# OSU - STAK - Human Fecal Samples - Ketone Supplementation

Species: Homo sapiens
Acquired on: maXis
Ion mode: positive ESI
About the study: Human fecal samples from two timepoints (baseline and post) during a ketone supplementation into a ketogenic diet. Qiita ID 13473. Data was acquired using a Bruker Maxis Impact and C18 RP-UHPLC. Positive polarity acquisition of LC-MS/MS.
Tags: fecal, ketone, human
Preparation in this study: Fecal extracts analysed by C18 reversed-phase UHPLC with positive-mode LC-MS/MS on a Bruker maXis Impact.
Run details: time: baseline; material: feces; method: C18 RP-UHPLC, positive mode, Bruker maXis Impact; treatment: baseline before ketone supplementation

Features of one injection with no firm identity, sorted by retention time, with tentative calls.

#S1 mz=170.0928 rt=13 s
68.0500 8 (C4H6N+)
81.0432 12
83.0599 22 (C4H7N2+ (piece *c1cncn1C))
95.0601 69 (C5H7N2+ (piece *Cc1cncn1C))
96.0683 100
97.0758 23 (C5H9N2+ (piece *Cc1cncn1C))
109.0772 14
110.0773 14
123.0796 5
124.0865 27 (C6H10N3+)
125.0708 6 (C6H9N2O+)
134.0613 8
153.0653 9 (C7H9N2O2+)
170.0931 8 (precursor)
What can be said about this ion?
Likely 3-methylhistidine, Cn1cncc1CC(N)C(=O)O (C7H11N3O2, [M+H]+).
Structure candidates for C7H11N3O2 [M+H]+, most likely first: 3-methylhistidine, Cn1cncc1CC(N)C(=O)O 0.75; 1-Methyl-L-histidine, Cn1cnc(CC(N)C(=O)O)c1 0.05; not listed 0.20

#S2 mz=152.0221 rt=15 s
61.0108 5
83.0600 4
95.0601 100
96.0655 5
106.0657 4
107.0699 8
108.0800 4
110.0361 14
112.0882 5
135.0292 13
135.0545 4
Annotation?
Unassigned.

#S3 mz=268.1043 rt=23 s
110.0355 3
110.0710 3
119.0344 5
120.0813 6 (C8H10N+)
136.0616 88 (C5H6N5+ protonated adenine)
137.0456 100 (C5H5N4O+)
138.0478 6
152.0568 18 (C5H6N5O+)
Which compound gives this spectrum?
Likely Adenosine, Nc1ncnc2c1ncn2C1OC(CO)C(O)C1O (C10H13N5O4, [M+H]+).
Structure candidates for C10H13N5O4 [M+H]+, most likely first: Adenosine, Nc1ncnc2c1ncn2C1OC(CO)C(O)C1O 0.78; not listed 0.22

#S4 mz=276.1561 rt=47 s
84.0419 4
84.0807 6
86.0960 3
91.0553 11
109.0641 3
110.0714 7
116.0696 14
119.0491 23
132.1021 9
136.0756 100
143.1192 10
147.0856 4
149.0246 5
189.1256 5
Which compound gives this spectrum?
Candidate ion formulas, none certain: C11H22N3O5+ (58% of fragment height). Small ions: 136.0756 C8H10NO+, 132.1021 C6H14NO2+, 84.0807 C5H10N+. Commonly read as 136.0756 (tyrosine immonium), though other structures fit.

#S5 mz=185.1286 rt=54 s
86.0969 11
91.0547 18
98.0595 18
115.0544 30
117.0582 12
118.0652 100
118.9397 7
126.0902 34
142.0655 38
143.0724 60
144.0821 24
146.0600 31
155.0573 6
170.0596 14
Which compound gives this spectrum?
Best ion formula, uncertain: C9H17N2O2+. Some main peaks are unassigned, so the spectrum may be mixed.

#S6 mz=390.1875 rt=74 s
84.0442 90 (C4H6NO+)
86.0964 29 (C5H12N+)
102.0550 100 (C4H8NO2+)
129.0661 43 (C5H9N2O2+)
132.1020 59 (C6H14NO2+)
167.0820 63 (C8H11N2O2+)
168.0640 25
186.0768 21 (C8H12NO4+)
195.0764 43 (C9H11N2O3+)
197.1282 47 (C10H17N2O2+)
213.0863 42 (C9H13N2O4+)
231.0984 53 (C9H15N2O5+)
241.0830 24
243.1321 30
Best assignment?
Tentatively Glu-Glu-Ile, CCC(C)C(NC(=O)C(CCC(=O)O)NC(=O)C(N)CCC(=O)O)C(=O)O or a related isomer (C16H27N3O8, [M+H]+).
Structure candidates for C16H27N3O8 [M+H]+, most likely first: Glu-Glu-Leu, CC(C)CC(NC(=O)C(CCC(=O)O)NC(=O)C(N)CCC(=O)O)C(=O)O 0.30; Glu-Glu-Ile, CCC(C)C(NC(=O)C(CCC(=O)O)NC(=O)C(N)CCC(=O)O)C(=O)O 0.08; not listed 0.62

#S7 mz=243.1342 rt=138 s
69.0701 4 (C5H9+)
83.0598 7 (C4H7N2+)
84.0443 52 (C4H6NO+)
86.0967 9 (C5H12N+)
102.0913 4 (C5H12NO+)
110.0250 5
110.0712 15
114.0900 8
123.0804 4 (C8H11O+)
129.0638 5
130.0488 100 (C5H8NO3+)
130.1026 4
131.0529 13
147.0766 6 (C5H11N2O3+)
Which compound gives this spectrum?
Best ion formula, uncertain: C11H19N2O4+. This spectrum alone may not be enough to confirm it.
Structure candidates for C11H18N2O4 [M+H]+, most likely first: C=CCCCC(=O)NC(CCC(N)=O)C(=O)O (in silico) 0.12; not listed 0.88

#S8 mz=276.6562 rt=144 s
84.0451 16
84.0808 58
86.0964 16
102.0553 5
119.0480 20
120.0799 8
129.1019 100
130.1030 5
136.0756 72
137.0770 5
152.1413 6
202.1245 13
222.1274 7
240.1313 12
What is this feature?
Not annotated.

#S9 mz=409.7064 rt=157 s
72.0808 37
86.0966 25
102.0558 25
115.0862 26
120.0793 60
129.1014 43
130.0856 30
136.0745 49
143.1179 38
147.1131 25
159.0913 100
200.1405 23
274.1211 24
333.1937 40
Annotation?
Small ions: 159.0913 C10H11N2+, 143.1179 C7H15N2O+, 115.0862 C5H11N2O+, 86.0966 C5H12N+, 72.0808 C4H10N+. Commonly read as 159.0913 (tryptophan immonium), 86.0966 (leucine or isoleucine immonium), though other structures fit.

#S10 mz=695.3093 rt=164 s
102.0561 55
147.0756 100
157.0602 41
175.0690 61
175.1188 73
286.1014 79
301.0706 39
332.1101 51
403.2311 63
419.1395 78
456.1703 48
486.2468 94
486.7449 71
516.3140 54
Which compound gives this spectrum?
Small ions: 157.0602 C6H9N2O3+, 147.0756 C5H11N2O3+.

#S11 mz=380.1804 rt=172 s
72.0799 10 (C4H10N+)
110.0717 12 (C5H8N3+)
120.0811 100 (C8H10N+)
130.0634 17
136.0763 9 (C8H10NO+)
141.1023 9 (C7H13N2O+)
166.0870 11 (C9H12NO2+)
175.0872 28 (C10H11N2O+)
186.1229 11 (C8H16N3O2+)
190.0875 9
235.1085 43 (C12H15N2O3+)
243.0871 24 (C11H15O6+)
244.0901 37
378.1499 14
Annotation?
Tentatively Phe-Val-Asp, CC(C)C(NC(=O)C(N)Cc1ccccc1)C(=O)NC(CC(=O)O)C(=O)O or a related isomer (C18H25N3O6, [M+H]+).

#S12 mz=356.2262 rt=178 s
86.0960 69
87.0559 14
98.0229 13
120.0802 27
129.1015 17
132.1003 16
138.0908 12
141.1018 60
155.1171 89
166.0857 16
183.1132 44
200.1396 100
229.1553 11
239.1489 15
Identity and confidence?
Small ions: 120.0802 C8H10N+, 98.0229 C4H4NO2+, 87.0559 C3H7N2O+, 86.0960 C5H12N+. Commonly read as 120.0802 (phenylalanine immonium), 86.0960 (leucine or isoleucine immonium), though other structures fit.

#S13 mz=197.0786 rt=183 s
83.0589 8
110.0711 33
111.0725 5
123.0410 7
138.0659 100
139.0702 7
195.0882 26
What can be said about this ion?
Candidate ion formulas, none certain: C6H9N6O2+ (59% of fragment height). Small ions: 138.0659 C6H8N3O+.

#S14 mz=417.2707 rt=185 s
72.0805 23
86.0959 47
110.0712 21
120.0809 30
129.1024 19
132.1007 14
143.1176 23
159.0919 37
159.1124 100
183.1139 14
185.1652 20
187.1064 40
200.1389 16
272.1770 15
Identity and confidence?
Small ions: 159.0919 C10H11N2+, 129.1024 C6H13N2O+, 120.0809 C8H10N+, 110.0712 C5H8N3+, 86.0959 C5H12N+, 72.0805 C4H10N+. Commonly read as 159.0919 (tryptophan immonium), 120.0809 (phenylalanine immonium), 110.0712 (histidine immonium), though other structures fit.

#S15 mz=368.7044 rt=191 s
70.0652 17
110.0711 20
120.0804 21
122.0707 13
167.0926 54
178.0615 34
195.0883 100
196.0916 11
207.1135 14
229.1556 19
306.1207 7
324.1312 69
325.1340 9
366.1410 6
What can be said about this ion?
Small ions: 122.0707 C6H8N3+, 120.0804 C8H10N+, 110.0711 C5H8N3+, 70.0652 C4H8N+. Commonly read as 120.0804 (phenylalanine immonium), 110.0711 (histidine immonium), 70.0652 (proline immonium), though other structures fit.
